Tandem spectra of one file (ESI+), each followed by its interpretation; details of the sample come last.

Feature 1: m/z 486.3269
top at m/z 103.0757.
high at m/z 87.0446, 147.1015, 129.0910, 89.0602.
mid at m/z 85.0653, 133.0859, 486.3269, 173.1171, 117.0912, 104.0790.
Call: [M+NH4]+ of C22H44O10; best candidate, uncertain: C=CCOCCOCCOCCOCCOCCOCCOCCOCCOCCOC. Likely class: Organooxygen compounds. Retention time: 3.4 min.
Chance of each structure for C22H44O10 [M+NH4]+: C=CCOCCOCCOCCOCCOCCOCCOCCOCCOCCOC, p=0.61; none of these, p=0.39
Fragment ions: 85.0653 C5H9O+; 87.0446 C4H7O2+; 89.0602 C4H9O2+; 103.0757 C5H11O2+; 117.0912 C6H13O2+; 129.0910 C7H13O2+; 147.1015 C7H15O3+; 173.1171 C9H17O3+; 486.3269 C22H48NO10+ (precursor)

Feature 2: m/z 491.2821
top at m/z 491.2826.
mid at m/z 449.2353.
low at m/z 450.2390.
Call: Ion C22H44NaO10+, likely [M+Na]+ of C22H44O10; structure open. Another ion of the same compound would help confirm this. Retention time: 3.4 min.
Fragment ions: 449.2353 C19H38NaO10+ (loss of C3H6); 491.2826 C22H44NaO10+ (precursor)

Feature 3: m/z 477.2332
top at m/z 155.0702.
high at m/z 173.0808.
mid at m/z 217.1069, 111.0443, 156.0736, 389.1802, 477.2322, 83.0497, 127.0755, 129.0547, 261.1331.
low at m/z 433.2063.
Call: Ion C22H37O11+, likely [M+H]+ of C22H36O11; structure open. Retention time: 3.4 min.
Chance of each structure for C22H36O11 [M+H]+: O=C1CCCCC(=O)OCCOCCOC(=O)CCCCC(=O)OCCOCCOCCO1 (in silico), p=0.20; none of these, p=0.80
Fragment ions: 83.0497 C5H7O+; 111.0443 C6H7O2+; 127.0755 C7H11O2+; 129.0547 C6H9O3+; 217.1069 C10H17O5+; 261.1331 C12H21O6+; 389.1802 C18H29O9+ (loss of C4H8O2); 433.2063 C20H33O10+ (loss of C2H4O); 477.2322 C22H37O11+ (precursor)

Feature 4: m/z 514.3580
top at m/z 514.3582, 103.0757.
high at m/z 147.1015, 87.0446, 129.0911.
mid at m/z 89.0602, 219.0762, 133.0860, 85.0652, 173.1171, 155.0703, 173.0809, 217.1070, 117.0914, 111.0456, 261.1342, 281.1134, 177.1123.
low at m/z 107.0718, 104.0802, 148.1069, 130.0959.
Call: Low-mass fragments fit 89.0602 C4H9O2+, 87.0446 C4H7O2+. Often a marker: 89.0602 (polyethylene glycol unit); isomers are possible. Ranked ion formulas (unconfirmed): C24H52NO10+, score 0.08. Retention time: 3.4 min.

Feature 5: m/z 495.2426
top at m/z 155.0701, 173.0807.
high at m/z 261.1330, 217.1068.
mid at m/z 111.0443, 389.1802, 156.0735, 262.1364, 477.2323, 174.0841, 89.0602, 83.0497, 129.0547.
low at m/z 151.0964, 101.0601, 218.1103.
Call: Tentative composition C22H39O12+. Another ion of the same compound would help confirm this. Retention time: 3.4 min.
Fragment ions: 83.0497 C5H7O+; 89.0602 C4H9O2+; 101.0601 C5H9O2+; 111.0443 C6H7O2+; 129.0547 C6H9O3+; 151.0964 C6H15O4+; 217.1068 C10H17O5+; 261.1330 C12H21O6+; 389.1802 C18H29O9+ (loss of C4H10O3); 477.2323 C22H37O11+ (loss of H2O)

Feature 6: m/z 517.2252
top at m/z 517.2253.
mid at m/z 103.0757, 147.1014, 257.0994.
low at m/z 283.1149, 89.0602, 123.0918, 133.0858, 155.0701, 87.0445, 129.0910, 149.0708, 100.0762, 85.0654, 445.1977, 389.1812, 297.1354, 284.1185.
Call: Low-mass fragments fit 89.0602 C4H9O2+, 87.0445 C4H7O2+. Often a marker: 89.0602 (polyethylene glycol unit); isomers are possible. Retention time: 3.4 min.

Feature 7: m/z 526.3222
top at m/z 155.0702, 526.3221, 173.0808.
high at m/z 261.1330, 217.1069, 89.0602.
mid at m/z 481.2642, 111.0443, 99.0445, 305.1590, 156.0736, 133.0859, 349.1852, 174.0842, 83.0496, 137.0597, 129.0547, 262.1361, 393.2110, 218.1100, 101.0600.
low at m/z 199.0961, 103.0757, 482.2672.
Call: Tentative composition C24H48NO11+. Retention time: 3.4 min.
Fragment ions: 83.0496 C5H7O+; 89.0602 C4H9O2+; 99.0445 C5H7O2+; 101.0600 C5H9O2+; 103.0757 C5H11O2+; 111.0443 C6H7O2+; 129.0547 C6H9O3+; 137.0597 C8H9O2+; 199.0961 C10H15O4+; 217.1069 C10H17O5+; 261.1330 C12H21O6+; 305.1590 C14H25O7+; 349.1852 C16H29O8+ (loss of C8H19NO3); 393.2110 C18H33O9+ (loss of C6H15NO2); 481.2642 C22H41O11+ (loss of C2H7N); 526.3221 C24H48NO11+ (precursor)

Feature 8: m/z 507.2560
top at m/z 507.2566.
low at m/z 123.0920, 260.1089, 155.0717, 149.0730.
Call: Ion formula C22H44KO10+; adduct and structure open. Another ion of the same compound would help confirm this. Retention time: 3.4 min.

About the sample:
Source: Homo sapiens
Instrument: Q Exactive
Study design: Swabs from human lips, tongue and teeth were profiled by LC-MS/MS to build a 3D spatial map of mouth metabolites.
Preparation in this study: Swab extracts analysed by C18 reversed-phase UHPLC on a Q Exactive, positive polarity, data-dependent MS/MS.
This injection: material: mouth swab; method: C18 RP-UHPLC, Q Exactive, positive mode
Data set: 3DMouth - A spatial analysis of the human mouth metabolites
Tags: Human, Swab, Mouth, Teeth
